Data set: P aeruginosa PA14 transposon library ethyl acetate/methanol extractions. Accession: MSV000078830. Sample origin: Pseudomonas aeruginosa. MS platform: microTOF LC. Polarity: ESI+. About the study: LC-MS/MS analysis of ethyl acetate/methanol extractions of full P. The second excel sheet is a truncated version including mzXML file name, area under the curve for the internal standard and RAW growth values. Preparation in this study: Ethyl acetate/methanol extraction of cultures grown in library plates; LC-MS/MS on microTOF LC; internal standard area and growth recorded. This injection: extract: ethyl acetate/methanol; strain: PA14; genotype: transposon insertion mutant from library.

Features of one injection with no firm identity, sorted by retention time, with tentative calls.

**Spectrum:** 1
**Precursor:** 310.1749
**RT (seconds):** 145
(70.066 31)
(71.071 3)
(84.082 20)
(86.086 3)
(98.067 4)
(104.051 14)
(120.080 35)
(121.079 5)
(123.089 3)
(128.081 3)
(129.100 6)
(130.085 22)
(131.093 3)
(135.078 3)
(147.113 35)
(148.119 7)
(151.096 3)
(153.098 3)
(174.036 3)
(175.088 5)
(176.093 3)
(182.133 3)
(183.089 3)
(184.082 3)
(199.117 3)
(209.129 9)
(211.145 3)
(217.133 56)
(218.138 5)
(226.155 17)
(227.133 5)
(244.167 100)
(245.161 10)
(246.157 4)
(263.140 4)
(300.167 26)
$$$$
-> Tentative composition C19H21FN3+. This scan alone may not settle the call. Much of the strong signal is not assigned to this ion.

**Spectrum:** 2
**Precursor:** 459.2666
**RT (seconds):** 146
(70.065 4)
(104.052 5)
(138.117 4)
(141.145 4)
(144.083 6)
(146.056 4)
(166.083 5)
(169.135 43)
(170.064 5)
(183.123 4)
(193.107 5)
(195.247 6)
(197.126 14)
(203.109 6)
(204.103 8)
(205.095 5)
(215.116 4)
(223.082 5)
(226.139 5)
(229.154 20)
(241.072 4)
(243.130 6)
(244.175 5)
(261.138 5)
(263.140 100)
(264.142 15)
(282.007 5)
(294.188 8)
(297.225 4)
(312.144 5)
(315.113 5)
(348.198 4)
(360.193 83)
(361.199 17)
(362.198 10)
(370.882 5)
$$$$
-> Likely formula C24H34N4O5 ([M+H]+, ion C24H35N4O5+). This scan alone may not settle the call.
Fragment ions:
70.065 C4H8N+
146.056 C4H8N3O3+
166.083 C4H12N3O4+
169.135 C9H17N2O+
183.123 C8H15N4O+
204.103 C12H14NO2+
223.082 C9H11N4O3+
226.139 C7H20N3O5+
229.154 C11H21N2O3+
241.072 C12H9N4O2+
297.225 C21H29O+
348.198 C23H26NO2+
360.193 C19H26N3O4+
Possible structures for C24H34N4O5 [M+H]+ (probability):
CC(C)C(N)C(=O)N1CCCC1C(=O)N1CCCC1C(=O)NC(Cc1ccccc1)C(=O)O (in silico) 0.08
CC(C)C(NC(=O)C1CCCN1)C(=O)N1CCCC1C(=O)NC(Cc1ccccc1)C(=O)O (in silico) 0.03
something else 0.89

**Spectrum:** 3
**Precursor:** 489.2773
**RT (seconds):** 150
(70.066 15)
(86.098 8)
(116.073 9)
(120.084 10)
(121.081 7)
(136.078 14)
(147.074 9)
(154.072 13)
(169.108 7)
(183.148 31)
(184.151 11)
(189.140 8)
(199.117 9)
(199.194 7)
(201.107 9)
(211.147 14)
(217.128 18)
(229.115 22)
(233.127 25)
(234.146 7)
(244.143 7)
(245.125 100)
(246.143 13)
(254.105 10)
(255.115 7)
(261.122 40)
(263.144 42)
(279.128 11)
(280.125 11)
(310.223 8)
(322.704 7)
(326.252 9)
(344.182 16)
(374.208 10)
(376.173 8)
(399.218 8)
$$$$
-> Tentative composition C25H37N4O6+. This scan alone may not settle the call.
Fragment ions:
70.066 C4H8N+
86.098 C5H12N+
154.072 C4H12NO5+
169.108 C7H13N4O+
183.148 C10H19N2O+
189.140 C12H17N2+
199.117 C8H15N4O2+
211.147 C16H19+
217.128 C8H17N4O3+
229.115 C5H17N4O6+
244.143 C14H18N3O+
245.125 C9H17N4O4+
246.143 C10H20N3O4+
263.144 C19H19O+
279.128 C9H19N4O6+
374.208 C20H28N3O4+
376.173 C20H26NO6+
Possible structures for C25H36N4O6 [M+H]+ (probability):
CC(C)CC(N)C(=O)N1CCCC1C(=O)NC(Cc1ccc(O)cc1)C(=O)N1CCCC1C(=O)O 0.21
CCC(C)C(N)C(=O)N1CCCC1C(=O)NC(Cc1ccc(O)cc1)C(=O)N1CCCC1C(=O)O (in silico) 0.03
something else 0.76

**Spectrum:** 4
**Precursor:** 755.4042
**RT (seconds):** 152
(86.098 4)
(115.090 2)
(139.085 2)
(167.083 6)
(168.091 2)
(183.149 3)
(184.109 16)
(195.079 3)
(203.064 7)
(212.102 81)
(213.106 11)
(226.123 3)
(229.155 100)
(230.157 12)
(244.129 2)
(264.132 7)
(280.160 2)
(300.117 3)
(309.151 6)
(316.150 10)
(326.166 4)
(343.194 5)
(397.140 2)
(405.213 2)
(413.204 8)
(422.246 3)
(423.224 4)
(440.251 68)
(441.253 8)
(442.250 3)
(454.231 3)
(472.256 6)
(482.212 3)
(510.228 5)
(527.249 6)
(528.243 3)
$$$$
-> Likely formula C33H54N8O12 ([M+H]+, ion C33H55N8O12+).
Fragment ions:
167.083 C8H11N2O2+
212.102 C9H14N3O3+

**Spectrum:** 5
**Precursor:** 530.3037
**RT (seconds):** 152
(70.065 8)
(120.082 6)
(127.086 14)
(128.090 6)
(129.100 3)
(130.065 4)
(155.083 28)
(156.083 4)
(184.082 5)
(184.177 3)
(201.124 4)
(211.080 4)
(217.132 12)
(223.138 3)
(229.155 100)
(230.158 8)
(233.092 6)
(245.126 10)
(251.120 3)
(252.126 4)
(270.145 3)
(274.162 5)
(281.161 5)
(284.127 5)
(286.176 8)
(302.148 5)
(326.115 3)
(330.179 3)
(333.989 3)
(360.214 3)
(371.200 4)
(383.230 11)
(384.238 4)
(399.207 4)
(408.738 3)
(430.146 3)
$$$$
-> [M+H]+ of C27H39N5O6; a weak lead is CCC(C)C(NC(=O)C1CCCN1C(=O)CNC(=O)C1CCCN1C(=O)C(N)Cc1ccccc1)C(=O)O or something close to it.
Fragment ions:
70.065 C4H8N+
120.082 C8H10N+
127.086 C6H11N2O+
155.083 C7H11N2O2+
217.132 C13H17N2O+
229.155 C11H21N2O3+
233.092 C12H13N2O3+
281.161 C13H21N4O3+
286.176 C13H24N3O4+
Possible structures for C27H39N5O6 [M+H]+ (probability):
CCC(C)C(NC(=O)C1CCCN1C(=O)CNC(=O)C1CCCN1C(=O)C(N)Cc1ccccc1)C(=O)O 0.36
CC(C)CC(NC(=O)C1CCCN1C(=O)CNC(=O)C1CCCN1C(=O)C(N)Cc1ccccc1)C(=O)O (in silico) 0.08
CCC(C)C(NC(=O)C1CCCN1C(=O)C(Cc1ccccc1)NC(=O)C1CCCN1C(=O)CN)C(=O)O 0.04
something else 0.52

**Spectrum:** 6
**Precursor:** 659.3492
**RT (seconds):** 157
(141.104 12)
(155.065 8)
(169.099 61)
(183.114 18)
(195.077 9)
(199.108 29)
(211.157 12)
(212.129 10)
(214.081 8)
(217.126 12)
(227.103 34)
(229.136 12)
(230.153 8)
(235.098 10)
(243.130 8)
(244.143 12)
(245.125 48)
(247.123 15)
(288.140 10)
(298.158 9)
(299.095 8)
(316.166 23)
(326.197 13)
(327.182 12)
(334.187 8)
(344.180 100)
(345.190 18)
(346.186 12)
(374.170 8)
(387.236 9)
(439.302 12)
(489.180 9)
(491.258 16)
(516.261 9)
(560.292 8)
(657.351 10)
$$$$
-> Tentative composition C32H47N6O9+. This scan alone may not settle the call.
Fragment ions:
141.104 C7H13N2O+
169.099 C13H13+
183.114 C9H15N2O2+
195.077 C9H11N2O3+
199.108 C9H15N2O3+
212.129 C11H18NO3+
214.081 C8H12N3O4+
243.130 C6H19N4O6+
244.143 C14H18N3O+
245.125 C9H17N4O4+
247.123 C17H15N2+
316.166 C17H22N3O3+
Possible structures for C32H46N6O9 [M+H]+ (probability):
CC(N)C(=O)N1CCCC1C(=O)NC(Cc1ccccc1)C(=O)N1CCCC1C(=O)NC(CCC(=O)O)C(=O)NC(C(=O)O)C(C)C (in silico) 0.15
something else 0.85

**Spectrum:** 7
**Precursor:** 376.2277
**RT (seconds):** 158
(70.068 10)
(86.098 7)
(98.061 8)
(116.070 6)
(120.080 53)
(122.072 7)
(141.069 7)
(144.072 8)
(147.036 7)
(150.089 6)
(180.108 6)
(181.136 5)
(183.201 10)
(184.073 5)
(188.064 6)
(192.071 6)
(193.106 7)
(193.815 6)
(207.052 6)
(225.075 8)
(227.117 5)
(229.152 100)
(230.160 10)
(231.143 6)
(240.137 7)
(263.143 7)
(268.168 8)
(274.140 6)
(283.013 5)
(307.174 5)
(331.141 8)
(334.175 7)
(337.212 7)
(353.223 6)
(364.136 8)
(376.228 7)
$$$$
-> Tentative composition C20H30N3O4+. This scan alone may not settle the call.
Fragment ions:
86.098 C5H12N+
98.061 C5H8NO+
116.070 C5H10NO2+
120.080 C8H10N+
122.072 C6H8N3+
141.069 C11H9+
227.117 C14H15N2O+
229.152 C11H21N2O3+
240.137 C16H18NO+
263.143 C19H19O+
334.175 C17H24N3O4+
337.212 C18H29N2O4+
Possible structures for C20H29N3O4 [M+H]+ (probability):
Phe-Pro-Ile, CCC(C)C(NC(=O)C1CCCN1C(=O)C(N)Cc1ccccc1)C(=O)O 0.25
CC(C)C(NC(=O)C1CCN(C(=O)C(N)Cc2ccccc2)CC1)C(=O)O 0.06
something else 0.69

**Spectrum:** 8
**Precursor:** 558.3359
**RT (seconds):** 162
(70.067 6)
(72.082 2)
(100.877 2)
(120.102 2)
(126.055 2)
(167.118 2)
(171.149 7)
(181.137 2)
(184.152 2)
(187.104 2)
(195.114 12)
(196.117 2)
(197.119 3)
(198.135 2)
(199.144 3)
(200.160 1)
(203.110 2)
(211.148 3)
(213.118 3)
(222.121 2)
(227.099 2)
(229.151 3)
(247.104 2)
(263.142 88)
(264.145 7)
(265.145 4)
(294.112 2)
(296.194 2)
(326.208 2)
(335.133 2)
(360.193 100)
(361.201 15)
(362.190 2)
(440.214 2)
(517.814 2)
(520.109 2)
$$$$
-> Likely CC(C)C(N)C(=O)NC(C(=O)N1CCCC1C(=O)N1CCCC1C(=O)NC(Cc1ccccc1)C(=O)O)C(C)C or a close isomer (C29H43N5O6, [M+H]+).
Fragment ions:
171.149 C9H19N2O+
195.114 C10H15N2O2+
360.193 C19H26N3O4+
361.201 C21H29O5+
Possible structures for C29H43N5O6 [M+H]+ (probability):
CC(C)C(N)C(=O)NC(C(=O)N1CCCC1C(=O)N1CCCC1C(=O)NC(Cc1ccccc1)C(=O)O)C(C)C 0.77
something else 0.23

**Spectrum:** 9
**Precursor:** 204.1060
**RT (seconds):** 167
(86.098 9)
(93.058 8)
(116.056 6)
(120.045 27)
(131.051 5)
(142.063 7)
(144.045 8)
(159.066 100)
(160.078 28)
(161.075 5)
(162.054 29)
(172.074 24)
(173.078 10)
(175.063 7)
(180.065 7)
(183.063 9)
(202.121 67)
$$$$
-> Likely calcium adduct ion: CaC9H19NNa+. This scan alone may not settle the call.

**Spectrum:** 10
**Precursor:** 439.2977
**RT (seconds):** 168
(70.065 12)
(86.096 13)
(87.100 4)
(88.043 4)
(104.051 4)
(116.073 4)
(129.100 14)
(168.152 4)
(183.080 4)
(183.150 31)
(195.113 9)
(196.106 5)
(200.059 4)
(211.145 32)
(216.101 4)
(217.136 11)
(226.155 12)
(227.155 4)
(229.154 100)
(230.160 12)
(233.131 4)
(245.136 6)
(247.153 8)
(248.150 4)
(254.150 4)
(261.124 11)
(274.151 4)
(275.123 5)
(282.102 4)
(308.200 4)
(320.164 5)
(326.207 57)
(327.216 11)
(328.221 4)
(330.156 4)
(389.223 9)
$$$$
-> Likely formula C22H38N4O5 ([M+H]+, ion C22H39N4O5+). This scan alone may not settle the call.
Fragment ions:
70.065 C4H8N+
86.096 C5H12N+
183.150 C10H19N2O+
195.113 C10H15N2O2+
211.145 C11H19N2O2+
226.155 C11H20N3O2+
229.154 C11H21N2O3+
245.136 C12H21O5+
248.150 C11H22NO5+
326.207 C16H28N3O4+

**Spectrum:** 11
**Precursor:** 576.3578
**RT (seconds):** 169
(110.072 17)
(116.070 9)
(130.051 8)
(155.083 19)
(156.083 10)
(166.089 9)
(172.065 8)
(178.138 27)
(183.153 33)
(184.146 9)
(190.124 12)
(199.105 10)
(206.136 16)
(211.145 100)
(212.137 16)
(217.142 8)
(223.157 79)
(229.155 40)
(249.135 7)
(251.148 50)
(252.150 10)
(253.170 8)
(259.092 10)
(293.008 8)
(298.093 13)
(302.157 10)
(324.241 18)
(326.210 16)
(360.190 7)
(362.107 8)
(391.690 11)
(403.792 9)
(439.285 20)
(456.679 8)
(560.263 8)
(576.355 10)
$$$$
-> Likely formula C28H45N7O6 ([M+H]+, ion C28H46N7O6+). This scan alone may not settle the call.
Fragment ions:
110.072 C5H8N3+
116.070 C5H10NO2+
130.051 C5H8NO3+
155.083 C7H11N2O2+
190.124 C12H16NO+
199.105 C4H15N4O5+
211.145 C11H19N2O2+
229.155 C11H21N2O3+
253.170 C17H21N2+
298.093 C14H12N5O3+
362.107 C15H16N5O6+
576.355 C28H46N7O6+ (precursor)
Possible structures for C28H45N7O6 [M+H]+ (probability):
CC(C)CC(NC(=O)C1CCCN1C(=O)C(CC(C)C)NC(=O)C(N)Cc1cnc[nH]1)C(=O)N1CCCC1C(=O)O 0.30
CCC(C)C(NC(=O)C1CCCN1C(=O)C(NC(=O)C(N)Cc1cnc[nH]1)C(C)CC)C(=O)N1CCCC1C(=O)O (in silico) 0.03
CCC(C)C(NC(=O)C(N)Cc1cnc[nH]1)C(=O)N1CCCC1C(=O)NC(CC(C)C)C(=O)N1CCCC1C(=O)O (in silico) 0.03
something else 0.64

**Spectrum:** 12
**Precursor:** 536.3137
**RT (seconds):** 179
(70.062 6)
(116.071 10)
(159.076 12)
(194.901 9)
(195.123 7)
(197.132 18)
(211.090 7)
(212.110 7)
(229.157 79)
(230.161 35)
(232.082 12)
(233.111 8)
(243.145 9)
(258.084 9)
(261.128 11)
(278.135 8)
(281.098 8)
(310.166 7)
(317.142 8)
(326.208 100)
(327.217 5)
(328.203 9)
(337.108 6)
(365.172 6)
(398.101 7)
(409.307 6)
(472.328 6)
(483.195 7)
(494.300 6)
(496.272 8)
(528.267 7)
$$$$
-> Tentative composition C26H42N5O7+. This scan alone may not settle the call.
Fragment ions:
116.071 C5H10NO2+
159.076 C6H11N2O3+
197.132 C15H17+
233.111 C9H17N2O5+
243.145 C10H19N4O3+
258.084 C8H12N5O5+
261.128 C19H17O+
278.135 C10H20N3O6+
281.098 C21H13O+
310.166 C16H24NO5+
317.142 C12H21N4O6+
409.307 C23H41N2O4+
494.300 C24H40N5O6+
496.272 C23H38N5O7+

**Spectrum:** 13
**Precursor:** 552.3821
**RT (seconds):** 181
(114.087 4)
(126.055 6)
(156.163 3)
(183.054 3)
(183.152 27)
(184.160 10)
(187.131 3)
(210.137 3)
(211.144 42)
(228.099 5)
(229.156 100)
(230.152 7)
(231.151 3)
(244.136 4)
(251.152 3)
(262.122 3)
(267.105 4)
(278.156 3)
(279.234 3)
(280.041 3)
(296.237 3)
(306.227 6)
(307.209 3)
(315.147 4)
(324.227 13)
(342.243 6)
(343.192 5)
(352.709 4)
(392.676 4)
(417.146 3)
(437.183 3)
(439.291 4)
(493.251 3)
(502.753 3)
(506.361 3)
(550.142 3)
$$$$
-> Likely formula C28H49N5O6 ([M+H]+, ion C28H50N5O6+). Class: Carboxylic acids and derivatives.
Fragment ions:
126.055 C6H8NO2+
211.144 C11H19N2O2+
228.099 C9H14N3O4+
244.136 C15H18NO2+
342.243 C22H32NO2+
Possible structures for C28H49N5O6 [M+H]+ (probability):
CCC(C)C(N)C(=O)N1CCCC1C(=O)NC(C(=O)N1CCCC1C(=O)NC(C(=O)O)C(C)CC)C(C)CC (in silico) 0.16
CC(C)CC(N)C(=O)N1CCCC1C(=O)NC(CC(C)C)C(=O)N1CCCC1C(=O)NC(CC(C)C)C(=O)O 0.05
something else 0.79

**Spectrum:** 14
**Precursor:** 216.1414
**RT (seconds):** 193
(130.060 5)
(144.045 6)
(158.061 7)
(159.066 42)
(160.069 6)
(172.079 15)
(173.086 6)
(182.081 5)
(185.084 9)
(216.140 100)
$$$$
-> [M+H]+ of C14H17NO; best candidate, uncertain: Pseudane V, CCCCCc1cc(=O)c2ccccc2[nH]1.

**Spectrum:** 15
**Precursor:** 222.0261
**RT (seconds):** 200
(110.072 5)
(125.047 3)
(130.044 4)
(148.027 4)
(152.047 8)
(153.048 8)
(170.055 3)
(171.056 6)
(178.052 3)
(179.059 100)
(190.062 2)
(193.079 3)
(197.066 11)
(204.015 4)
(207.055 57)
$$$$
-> Likely calcium adduct ion: CaC9H12NOS+.

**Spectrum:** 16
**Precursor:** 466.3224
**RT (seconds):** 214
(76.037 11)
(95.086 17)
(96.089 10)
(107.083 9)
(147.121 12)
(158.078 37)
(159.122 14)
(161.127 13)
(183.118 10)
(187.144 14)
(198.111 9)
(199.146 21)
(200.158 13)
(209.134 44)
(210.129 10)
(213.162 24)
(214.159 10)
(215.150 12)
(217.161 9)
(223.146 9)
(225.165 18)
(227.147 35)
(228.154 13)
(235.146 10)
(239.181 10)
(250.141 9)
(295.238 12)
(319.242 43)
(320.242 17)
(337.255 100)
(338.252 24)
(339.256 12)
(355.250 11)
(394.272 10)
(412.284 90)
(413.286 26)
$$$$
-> Tentative composition C26H44NO6+.
Fragment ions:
95.086 C7H11+
183.118 C14H15+
198.111 C10H16NO3+
199.146 C15H19+
209.134 C16H17+
210.129 C15H16N+
213.162 C16H21+
214.159 C15H20N+
217.161 C15H21O+
223.146 C17H19+
225.165 C17H21+
235.146 C18H19+
239.181 C18H23+
319.242 C24H31+
320.242 C16H34NO5+
338.252 C16H36NO6+
394.272 C26H36NO2+
412.284 C26H38NO3+
